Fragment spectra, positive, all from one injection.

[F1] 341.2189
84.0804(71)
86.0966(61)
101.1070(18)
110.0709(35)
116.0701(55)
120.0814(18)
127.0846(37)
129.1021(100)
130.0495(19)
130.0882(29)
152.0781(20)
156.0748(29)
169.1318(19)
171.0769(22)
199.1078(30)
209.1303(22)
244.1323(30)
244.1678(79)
Ion formula probably C16H29N4O4+. Elutes at 1.0 min.
Peaks:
- 84.0804 C5H10N+
- 86.0966 C5H12N+
- 101.1070 C5H13N2+
- 110.0709 C5H8N3+
- 116.0701 C5H10NO2+
- 120.0814 C8H10N+
- 129.1021 C6H13N2O+
- 130.0495 C5H8NO3+
- 171.0769 C7H11N2O3+
- 199.1078 C9H15N2O3+
- 244.1323 C15H18NO2+

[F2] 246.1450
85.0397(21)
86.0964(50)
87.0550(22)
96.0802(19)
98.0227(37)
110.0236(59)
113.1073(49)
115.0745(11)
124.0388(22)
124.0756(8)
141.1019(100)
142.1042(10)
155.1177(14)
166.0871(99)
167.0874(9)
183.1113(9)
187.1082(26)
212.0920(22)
[M+H]+ of C10H19N3O4; a weak lead is Asn-Leu, CC(C)CC(NC(=O)C(N)CC(N)=O)C(=O)O or something close to it. Likely class: Carboxylic acids and derivatives. Elutes at 1.1 min.
Possible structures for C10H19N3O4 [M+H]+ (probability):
- Asn-Leu, CC(C)CC(NC(=O)C(N)CC(N)=O)C(=O)O 0.63
- Asparaginyl-Isoleucine, CCC(C)C(NC(=O)C(N)CC(N)=O)C(=O)O 0.04
- none of these 0.33
Peaks:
- 85.0397 C3H5N2O+
- 86.0964 C5H12N+
- 87.0550 C3H7N2O+
- 96.0802 C6H10N+
- 98.0227 C4H4NO2+
- 110.0236 C5H4NO2+
- 113.1073 C6H13N2+
- 115.0745 C6H11O2+
- 124.0388 C6H6NO2+
- 124.0756 C7H10NO+
- 141.1019 C7H13N2O+
- 155.1177 C8H15N2O+
- 166.0871 C9H12NO2+
- 187.1082 C8H15N2O3+

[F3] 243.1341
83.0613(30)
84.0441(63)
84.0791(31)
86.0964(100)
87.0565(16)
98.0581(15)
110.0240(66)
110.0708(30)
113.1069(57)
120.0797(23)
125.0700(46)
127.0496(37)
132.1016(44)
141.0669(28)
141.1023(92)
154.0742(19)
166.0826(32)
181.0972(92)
Ion formula probably C11H19N2O4+. This scan alone may not settle the call. Elutes at 1.3 min.
Peaks:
- 83.0613 C4H7N2+
- 84.0441 C4H6NO+
- 86.0964 C5H12N+
- 110.0240 C5H4NO2+
- 113.1069 C6H13N2+
- 125.0700 C6H9N2O+
- 127.0496 C5H7N2O2+
- 132.1016 C6H14NO2+
- 141.1023 C7H13N2O+
- 154.0742 C7H10N2O2+•
- 181.0972 C9H13N2O2+

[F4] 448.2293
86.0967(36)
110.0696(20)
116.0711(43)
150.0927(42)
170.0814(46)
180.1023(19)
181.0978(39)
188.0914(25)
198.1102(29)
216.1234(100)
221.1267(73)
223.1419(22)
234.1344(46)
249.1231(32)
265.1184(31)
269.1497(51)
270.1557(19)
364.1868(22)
Ion C19H34N3O9+, likely [M+H]+ of C19H33N3O9; structure open. Elutes at 1.3 min.
Possible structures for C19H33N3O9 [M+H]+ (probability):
- CC(NC(=O)C(NCC(=O)C(O)C(O)C(O)CO)C(C)C)C(=O)N1CCCC1C(=O)O (in silico) 0.18
- none of these 0.82
Peaks:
- 86.0967 C5H12N+
- 116.0711 C5H10NO2+
- 170.0814 C8H12NO3+
- 180.1023 C10H14NO2+
- 181.0978 C9H13N2O2+
- 188.0914 C8H14NO4+
- 216.1234 C10H18NO4+
- 234.1344 C10H20NO5+
- 269.1497 C13H21N2O4+
- 364.1868 C18H26N3O5+

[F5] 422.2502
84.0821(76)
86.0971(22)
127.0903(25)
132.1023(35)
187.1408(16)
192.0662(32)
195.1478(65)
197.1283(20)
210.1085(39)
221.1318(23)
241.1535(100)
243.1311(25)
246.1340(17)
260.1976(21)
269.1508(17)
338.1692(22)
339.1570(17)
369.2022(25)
Ion C18H36N3O8+, likely [M+H]+ of C18H35N3O8; structure open. This scan alone may not settle the call. Elutes at 1.3 min.
Peaks:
- 86.0971 C5H12N+
- 132.1023 C6H14NO2+
- 192.0662 C10H10NO3+
- 197.1283 C10H17N2O2+
- 210.1085 C6H16N3O5+
- 221.1318 C17H17+
- 241.1535 C12H21N2O3+
- 246.1340 C11H20NO5+
- 260.1976 C12H26N3O3+
- 338.1692 C16H24N3O5+
- 369.2022 C18H29N2O6+

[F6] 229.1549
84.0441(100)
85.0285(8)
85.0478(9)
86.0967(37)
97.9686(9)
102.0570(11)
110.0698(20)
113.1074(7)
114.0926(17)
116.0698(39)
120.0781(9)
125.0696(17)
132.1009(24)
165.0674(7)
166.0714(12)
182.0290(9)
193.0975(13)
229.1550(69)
Ion formula probably C11H21N2O3+. Likely class: Carboxylic acids and derivatives. Elutes at 1.3 min.
Peaks:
- 84.0441 C4H6NO+
- 85.0285 C4H5O2+
- 86.0967 C5H12N+
- 113.1074 C6H13N2+
- 116.0698 C5H10NO2+
- 132.1009 C6H14NO2+
- 229.1550 precursor

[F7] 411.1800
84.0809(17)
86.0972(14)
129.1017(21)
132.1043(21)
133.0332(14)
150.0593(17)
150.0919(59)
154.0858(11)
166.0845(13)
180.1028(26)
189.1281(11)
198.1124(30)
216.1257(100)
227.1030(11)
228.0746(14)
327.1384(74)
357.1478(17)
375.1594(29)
Ion C16H31N2O8S+, likely [M+H]+ of C16H30N2O8S; structure open. Elutes at 1.4 min.
Possible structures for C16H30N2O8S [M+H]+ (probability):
- CSCCC(NC(=O)C(NCC(=O)C(O)C(O)C(O)CO)C(C)C)C(=O)O (in silico) 0.09
- CSCCC(NC(=O)C(NCC1(O)OCC(O)C(O)C1O)C(C)C)C(=O)O (in silico) 0.04
- none of these 0.87
Peaks:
- 84.0809 C5H10N+
- 86.0972 C5H12N+
- 129.1017 C6H13N2O+
- 150.0919 C9H12NO+
- 154.0858 C8H12NO2+
- 180.1028 C10H14NO2+
- 189.1281 C13H17O+
- 198.1124 C10H16NO3+
- 216.1257 C13H16N2O+•
- 227.1030 C10H15N2O4+
- 327.1384 C15H23N2O4S+
- 357.1478 C16H25N2O5S+
- 375.1594 C16H27N2O6S+

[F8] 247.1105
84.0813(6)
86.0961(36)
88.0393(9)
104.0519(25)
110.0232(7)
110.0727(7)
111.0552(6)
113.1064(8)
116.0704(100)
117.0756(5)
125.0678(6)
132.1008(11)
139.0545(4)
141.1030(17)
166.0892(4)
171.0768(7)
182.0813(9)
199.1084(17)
Ion formula probably C10H19N2O3S+. This scan alone may not settle the call. Elutes at 1.4 min.
Possible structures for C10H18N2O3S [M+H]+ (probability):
- Methionylproline, CSCCC(N)C(=O)N1CCCC1C(=O)O 0.25
- none of these 0.75
Peaks:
- 84.0813 C5H10N+
- 86.0961 C5H12N+
- 88.0393 C3H6NO2+
- 104.0519 C4H10NS+
- 110.0232 C5H4NO2+
- 111.0552 C5H7N2O+
- 113.1064 C6H13N2+
- 116.0704 C5H10NO2+
- 139.0545 C3H11N2O2S+
- 141.1030 C7H13N2O+
- 166.0892 C6H16NO2S+
- 171.0768 C7H11N2O3+
- 182.0813 C9H12NO3+
- 199.1084 C9H15N2O3+

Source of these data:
Source given for the study: multiple bacteria species
Mass spectrometer: maXis
Method: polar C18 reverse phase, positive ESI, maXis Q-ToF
Strain: Bacteroides sp. D2
Time: 72 h anaerobic incubation
Medium: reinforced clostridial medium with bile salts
Material: bacterial culture
Extract: methanol
Project: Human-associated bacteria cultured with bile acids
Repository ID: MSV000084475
